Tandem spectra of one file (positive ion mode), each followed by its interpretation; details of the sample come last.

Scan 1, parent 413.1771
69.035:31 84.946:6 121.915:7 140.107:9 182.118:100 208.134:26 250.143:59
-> Unassigned. Eluted at 29.2 min.

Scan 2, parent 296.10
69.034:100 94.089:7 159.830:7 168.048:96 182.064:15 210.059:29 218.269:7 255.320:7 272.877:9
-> No confident match or formula. Eluted at 28.7 min.

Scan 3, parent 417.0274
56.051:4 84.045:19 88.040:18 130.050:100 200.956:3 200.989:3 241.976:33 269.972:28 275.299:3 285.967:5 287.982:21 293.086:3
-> By mass alone: 88.040 C3H6NO2+, 84.045 C4H6NO+. Commonly read as 84.045 (glutamate or glutamine fragment), though other structures fit. Eluted at 27.0 min.

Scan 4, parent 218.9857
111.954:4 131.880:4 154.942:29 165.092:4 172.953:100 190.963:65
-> Reads as inorganic or metal-containing ion. Eluted at 28.5 min.

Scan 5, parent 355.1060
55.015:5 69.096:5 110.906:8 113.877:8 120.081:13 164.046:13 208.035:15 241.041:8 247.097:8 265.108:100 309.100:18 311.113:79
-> No confident match or formula. Eluted at 27.0 min.

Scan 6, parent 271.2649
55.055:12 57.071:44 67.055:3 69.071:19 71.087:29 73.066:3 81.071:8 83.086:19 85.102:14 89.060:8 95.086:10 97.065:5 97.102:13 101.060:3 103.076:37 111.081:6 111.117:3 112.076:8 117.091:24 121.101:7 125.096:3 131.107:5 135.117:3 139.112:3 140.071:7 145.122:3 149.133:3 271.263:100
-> By mass alone: 111.117 C8H15+, 97.102 C7H13+, 89.060 C4H9O2+, 85.102 C6H13+, 83.086 C6H11+, 71.087 C5H11+, 69.071 C5H9+, 67.055 C5H7+, 57.071 C4H9+, 55.055 C4H7+. Commonly read as 89.060 (polyethylene glycol unit), though other structures fit. Eluted at 28.4 min.

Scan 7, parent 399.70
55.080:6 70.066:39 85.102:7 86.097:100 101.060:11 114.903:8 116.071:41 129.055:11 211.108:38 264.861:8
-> By mass alone: 116.071 C5H10NO2+, 86.097 C5H12N+, 85.102 C6H13+, 70.066 C4H8N+. Commonly read as 86.097 (leucine or isoleucine immonium), 70.066 (proline immonium), though other structures fit. Eluted at 26.9 min.

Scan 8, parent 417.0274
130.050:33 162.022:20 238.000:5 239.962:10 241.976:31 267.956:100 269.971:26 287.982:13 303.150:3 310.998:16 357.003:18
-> No confident match or formula. Eluted at 28.4 min.

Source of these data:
Organism: Streptomyces coelicolor
Instrument: Diones UltiMate 3000
Preparation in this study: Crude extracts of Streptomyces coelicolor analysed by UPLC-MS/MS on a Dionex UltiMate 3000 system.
Title: Streptomyces data August 2019
